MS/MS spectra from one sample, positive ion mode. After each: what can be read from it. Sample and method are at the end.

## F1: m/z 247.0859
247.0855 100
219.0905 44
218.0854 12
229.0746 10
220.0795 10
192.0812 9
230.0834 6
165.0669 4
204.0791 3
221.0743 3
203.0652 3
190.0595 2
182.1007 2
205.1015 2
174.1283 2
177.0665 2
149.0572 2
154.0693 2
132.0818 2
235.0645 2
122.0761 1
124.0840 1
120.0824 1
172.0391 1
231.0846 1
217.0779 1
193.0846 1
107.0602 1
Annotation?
C16H11N2O+; most likely C16H10N2O as [M+H]+. No structure assigned. This scan alone may not settle the call. RT 7.2 min.
Peaks: m/z 204.0791 C15H10N+ (HNCO lost); m/z 219.0905 C15H11N2+ (CO lost); m/z 229.0746 C16H9N2+ (H2O lost); m/z 230.0834 C16H10N2+•; m/z 247.0855 C16H11N2O+ precursor

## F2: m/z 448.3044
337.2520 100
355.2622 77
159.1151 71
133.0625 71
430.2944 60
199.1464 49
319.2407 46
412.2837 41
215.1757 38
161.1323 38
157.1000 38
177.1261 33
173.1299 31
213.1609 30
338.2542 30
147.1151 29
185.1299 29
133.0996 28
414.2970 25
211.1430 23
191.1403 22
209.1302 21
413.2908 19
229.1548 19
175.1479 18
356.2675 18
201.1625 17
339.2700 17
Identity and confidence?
C26H42NO5+; most likely C26H41NO5 as [M+H]+. No structure assigned. Class: Steroids and steroid derivatives. RT 7.5 min.
Peaks: m/z 133.0996 C10H13+; m/z 147.1151 C11H15+; m/z 157.1000 C12H13+; m/z 159.1151 C12H15+; m/z 161.1323 C12H17+; m/z 175.1479 C13H19+; m/z 177.1261 C12H17O+; m/z 199.1464 C15H19+; m/z 201.1625 C15H21+; m/z 319.2407 C24H31+ (C2H11NO5 lost); m/z 337.2520 C24H33O+ (C2H9NO4 lost); m/z 355.2622 C24H35O2+ (C2H7NO3 lost); m/z 412.2837 C26H38NO3+ (2 H2O lost); m/z 413.2908 C26H39NO3+•; m/z 430.2944 C26H40NO4+ (H2O lost)

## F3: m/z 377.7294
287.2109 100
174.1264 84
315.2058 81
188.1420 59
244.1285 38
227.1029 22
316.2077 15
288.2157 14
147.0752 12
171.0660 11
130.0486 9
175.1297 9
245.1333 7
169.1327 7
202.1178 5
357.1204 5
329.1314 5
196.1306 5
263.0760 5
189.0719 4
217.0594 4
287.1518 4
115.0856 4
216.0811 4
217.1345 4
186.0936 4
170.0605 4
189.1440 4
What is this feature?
Small ions: 174.1264 C12H16N+, 169.1327 C9H17N2O+, 147.0752 C5H11N2O3+, 130.0486 C5H8NO3+. No confident formula. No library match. RT 7.3 min.

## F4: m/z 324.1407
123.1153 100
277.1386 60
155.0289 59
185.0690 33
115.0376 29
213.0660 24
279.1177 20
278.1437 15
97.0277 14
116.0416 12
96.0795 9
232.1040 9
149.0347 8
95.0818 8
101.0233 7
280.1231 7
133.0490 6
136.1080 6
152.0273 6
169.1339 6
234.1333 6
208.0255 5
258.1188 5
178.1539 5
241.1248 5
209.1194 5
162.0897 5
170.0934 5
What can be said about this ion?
C14H23NNaO6+; most likely C14H23NO6 as [M+Na]+. No structure assigned. RT 7.6 min.

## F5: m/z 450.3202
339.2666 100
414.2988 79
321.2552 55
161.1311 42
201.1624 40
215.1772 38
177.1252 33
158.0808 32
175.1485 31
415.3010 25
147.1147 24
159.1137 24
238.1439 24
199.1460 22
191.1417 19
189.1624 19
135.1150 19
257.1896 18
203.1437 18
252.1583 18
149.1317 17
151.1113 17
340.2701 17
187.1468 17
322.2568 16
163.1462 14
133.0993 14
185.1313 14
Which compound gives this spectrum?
[M+H]+ of C26H43NO5; best candidate, uncertain: Glycoursodeoxycholic acid, CC(CCC(=O)NCC(=O)O)C1CCC2C3C(O)CC4CC(O)CCC4(C)C3CCC12C. Class: Steroids and steroid derivatives. RT 7.4 min.
Chance of each structure for C26H43NO5 [M+H]+: Glycoursodeoxycholic acid, CC(CCC(=O)NCC(=O)O)C1CCC2C3C(O)CC4CC(O)CCC4(C)C3CCC12C, p=0.65; glycodeoxycholic acid, CC(CCC(=O)NCC(=O)O)C1CCC2C3CCC4CC(O)CCC4(C)C3CC(O)C12C, p=0.03; not listed, p=0.32
Peaks: m/z 149.1317 C11H17+; m/z 151.1113 C10H15O+; m/z 158.0808 C7H12NO3+; m/z 161.1311 C12H17+; m/z 163.1462 C12H19+; m/z 185.1313 C14H17+; m/z 187.1468 C14H19+; m/z 189.1624 C14H21+; m/z 191.1417 C13H19O+; m/z 199.1460 C15H19+; m/z 201.1624 C15H21+; m/z 215.1772 C16H23+; m/z 252.1583 C14H22NO3+ (C12H22O2 lost); m/z 321.2552 C24H33+ (C2H11NO5 lost); m/z 339.2666 C24H35O+ (C2H9NO4 lost); m/z 414.2988 C26H40NO3+ (2 H2O lost)

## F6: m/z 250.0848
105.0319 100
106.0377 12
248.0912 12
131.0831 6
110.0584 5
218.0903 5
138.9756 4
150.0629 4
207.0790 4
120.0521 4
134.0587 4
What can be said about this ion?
Best ion formula, uncertain: C16H12NO2+. This scan alone may not settle the call. RT 7.3 min.
Peaks: m/z 105.0319 C7H5O+ (C9H7NO lost); m/z 207.0790 C15H11O+ (HNCO lost)

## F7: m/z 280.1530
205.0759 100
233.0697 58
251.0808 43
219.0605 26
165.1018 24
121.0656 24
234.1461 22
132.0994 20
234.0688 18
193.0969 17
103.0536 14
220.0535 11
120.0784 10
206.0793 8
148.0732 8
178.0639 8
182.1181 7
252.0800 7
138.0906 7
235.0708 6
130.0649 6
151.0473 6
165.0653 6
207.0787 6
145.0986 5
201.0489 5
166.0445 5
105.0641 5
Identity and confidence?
Best ion formula, uncertain: C15H22NO4+. Much of the strong signal is not assigned to this ion. RT 7.2 min.

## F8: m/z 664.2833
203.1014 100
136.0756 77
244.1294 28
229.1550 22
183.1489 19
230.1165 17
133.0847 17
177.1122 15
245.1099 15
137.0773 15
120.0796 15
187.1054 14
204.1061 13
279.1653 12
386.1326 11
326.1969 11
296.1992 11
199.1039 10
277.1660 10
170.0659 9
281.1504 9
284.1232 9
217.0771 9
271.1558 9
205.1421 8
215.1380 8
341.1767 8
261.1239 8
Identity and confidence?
Small ions: 136.0756 C8H10NO+, 120.0796 C8H10N+. Possible markers: 136.0756 (tyrosine immonium). No confident formula. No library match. RT 7.2 min.

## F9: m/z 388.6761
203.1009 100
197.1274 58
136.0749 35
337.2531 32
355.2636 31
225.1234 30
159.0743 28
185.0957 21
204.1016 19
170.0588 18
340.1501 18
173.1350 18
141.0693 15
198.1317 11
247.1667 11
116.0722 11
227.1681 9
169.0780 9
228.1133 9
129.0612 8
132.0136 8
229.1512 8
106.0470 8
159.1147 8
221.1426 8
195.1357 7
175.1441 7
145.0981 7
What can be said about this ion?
Small ions: 141.0693 C11H9+, 136.0749 C8H10NO+. Possible markers: 136.0749 (tyrosine immonium). No confident formula. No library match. RT 7.5 min.

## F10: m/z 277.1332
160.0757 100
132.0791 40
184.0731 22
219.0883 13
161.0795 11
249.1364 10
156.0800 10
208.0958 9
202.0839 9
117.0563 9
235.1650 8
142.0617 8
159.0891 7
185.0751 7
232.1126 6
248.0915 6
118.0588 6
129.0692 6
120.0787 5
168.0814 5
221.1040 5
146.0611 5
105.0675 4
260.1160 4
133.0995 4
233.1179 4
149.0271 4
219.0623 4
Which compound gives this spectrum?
Small ions: 156.0800 C11H10N+, 129.0692 C10H9+. No confident formula. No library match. RT 7.3 min.

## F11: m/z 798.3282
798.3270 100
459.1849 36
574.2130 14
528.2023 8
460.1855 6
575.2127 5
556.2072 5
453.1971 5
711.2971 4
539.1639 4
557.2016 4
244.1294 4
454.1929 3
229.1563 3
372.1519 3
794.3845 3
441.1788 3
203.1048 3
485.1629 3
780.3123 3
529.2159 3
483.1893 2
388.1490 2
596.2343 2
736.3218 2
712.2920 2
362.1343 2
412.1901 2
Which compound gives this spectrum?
Best ion formula, uncertain: C35H49N7NaO13+. Another ion of the same compound would help confirm this. RT 7.5 min.
Peaks: m/z 203.1048 C13H15O2+; m/z 539.1639 C27H27N2O10+; m/z 711.2971 C34H43N6O11+ (CH6NNaO2 lost); m/z 712.2920 C33H42N7O11+ (C2H7NaO2 lost); m/z 736.3218 C34H47N7NaO10+ (CH2O3 lost); m/z 780.3123 C35H47N7NaO12+ (H2O lost); m/z 798.3270 C35H49N7NaO13+ precursor

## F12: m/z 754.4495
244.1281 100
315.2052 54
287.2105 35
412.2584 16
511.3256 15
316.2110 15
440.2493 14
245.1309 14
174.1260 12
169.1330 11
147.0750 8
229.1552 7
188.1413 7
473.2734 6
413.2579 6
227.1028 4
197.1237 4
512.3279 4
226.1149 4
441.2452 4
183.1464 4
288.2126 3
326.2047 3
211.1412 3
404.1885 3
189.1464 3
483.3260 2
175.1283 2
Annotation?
Small ions: 174.1260 C12H16N+, 169.1330 C9H17N2O+, 147.0750 C5H11N2O3+. No confident formula. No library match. RT 7.3 min.

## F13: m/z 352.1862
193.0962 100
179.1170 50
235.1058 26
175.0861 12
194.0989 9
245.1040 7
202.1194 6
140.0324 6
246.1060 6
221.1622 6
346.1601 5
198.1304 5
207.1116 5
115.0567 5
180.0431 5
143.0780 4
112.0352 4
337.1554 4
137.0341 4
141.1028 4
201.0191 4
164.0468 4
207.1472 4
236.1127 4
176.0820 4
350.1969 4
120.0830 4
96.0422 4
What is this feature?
Best ion formula, uncertain: C17H26N3O5+. RT 7.4 min.
Peaks: m/z 140.0324 C6H6NO3+; m/z 175.0861 C10H11N2O+ (C7H15NO4 lost); m/z 179.1170 C10H15N2O+ (C7H11NO4 lost); m/z 193.0962 C10H13N2O2+ (C7H13NO3 lost); m/z 207.1116 C11H15N2O2+ (C6H11NO3 lost); m/z 235.1058 C12H15N2O3+ (C5H11NO2 lost); m/z 246.1060 C9H16N3O5+ (C8H10 lost)

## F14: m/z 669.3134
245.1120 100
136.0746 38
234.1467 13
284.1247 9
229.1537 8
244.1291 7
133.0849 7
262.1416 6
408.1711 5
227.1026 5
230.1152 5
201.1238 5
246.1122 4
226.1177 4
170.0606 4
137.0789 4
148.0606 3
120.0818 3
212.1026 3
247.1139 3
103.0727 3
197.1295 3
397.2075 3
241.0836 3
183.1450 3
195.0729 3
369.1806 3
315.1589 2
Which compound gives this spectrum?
Small ions: 136.0746 C8H10NO+, 133.0849 C6H13O3+. Possible markers: 136.0746 (tyrosine immonium). No confident formula. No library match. RT 7.2 min.

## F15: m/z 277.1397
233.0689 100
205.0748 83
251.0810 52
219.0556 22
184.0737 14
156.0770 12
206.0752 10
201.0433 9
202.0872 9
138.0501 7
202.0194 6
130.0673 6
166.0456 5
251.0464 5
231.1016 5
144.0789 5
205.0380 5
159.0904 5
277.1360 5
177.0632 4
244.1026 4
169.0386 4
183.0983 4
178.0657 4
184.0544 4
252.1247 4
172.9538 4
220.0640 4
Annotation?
Composition C14H22NaO4+; not identified further. Another ion of the same compound would help confirm this. Much of the strong signal is not assigned to this ion. RT 7.2 min.

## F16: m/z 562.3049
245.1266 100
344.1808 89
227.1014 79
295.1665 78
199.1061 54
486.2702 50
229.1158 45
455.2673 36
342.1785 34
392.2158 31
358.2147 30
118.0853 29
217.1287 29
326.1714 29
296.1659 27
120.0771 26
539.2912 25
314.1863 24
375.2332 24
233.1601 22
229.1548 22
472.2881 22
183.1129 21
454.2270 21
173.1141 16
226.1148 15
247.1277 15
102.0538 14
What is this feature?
Small ions: 118.0853 C5H12NO2+, 102.0538 C4H8NO2+. No confident formula. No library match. RT 7.5 min.

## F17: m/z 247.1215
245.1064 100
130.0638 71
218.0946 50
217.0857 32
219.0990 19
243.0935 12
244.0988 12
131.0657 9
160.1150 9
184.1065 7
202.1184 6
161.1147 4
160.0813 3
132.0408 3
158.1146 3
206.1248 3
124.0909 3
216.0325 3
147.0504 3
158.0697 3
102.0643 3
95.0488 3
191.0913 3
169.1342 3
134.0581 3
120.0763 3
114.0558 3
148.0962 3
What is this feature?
Candidate ion formulas, none certain: C17H15N2+ (score 0.35, explains 42%). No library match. RT 7.8 min.

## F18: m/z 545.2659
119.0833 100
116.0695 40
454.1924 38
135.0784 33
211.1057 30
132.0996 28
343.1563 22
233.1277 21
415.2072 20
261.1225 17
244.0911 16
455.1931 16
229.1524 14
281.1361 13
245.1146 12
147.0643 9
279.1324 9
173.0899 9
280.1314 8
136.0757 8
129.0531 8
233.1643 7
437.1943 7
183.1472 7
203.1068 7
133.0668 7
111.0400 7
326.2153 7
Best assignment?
Small ions: 147.0643 C6H11O4+, 116.0695 C5H10NO2+. No confident formula. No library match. RT 7.5 min.

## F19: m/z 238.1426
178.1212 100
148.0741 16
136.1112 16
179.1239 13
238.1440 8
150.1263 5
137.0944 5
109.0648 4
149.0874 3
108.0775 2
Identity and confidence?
C13H20NO3+; most likely C13H19NO3 as [M+H]+. No structure assigned. RT 7.2 min.
Peaks: m/z 109.0648 C7H9O+ (C6H11NO2 lost); m/z 136.1112 C9H14N+ (C4H6O3 lost); m/z 137.0944 C9H13O+ (C4H7NO2 lost); m/z 148.0741 C9H10NO+ (C4H10O2 lost); m/z 150.1263 C10H16N+ (C3H4O3 lost); m/z 178.1212 C11H16NO+ (C2H4O2 lost); m/z 238.1440 C13H20NO3+ precursor

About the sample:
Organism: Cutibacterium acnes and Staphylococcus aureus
Mass spectrometer: maXis
Treatment: coculture
Strain: KPA171202 and JE2
Setting: anaerobic culture
Material: culture supernatant XAD16 extract
Medium: BHI liquid medium
Method: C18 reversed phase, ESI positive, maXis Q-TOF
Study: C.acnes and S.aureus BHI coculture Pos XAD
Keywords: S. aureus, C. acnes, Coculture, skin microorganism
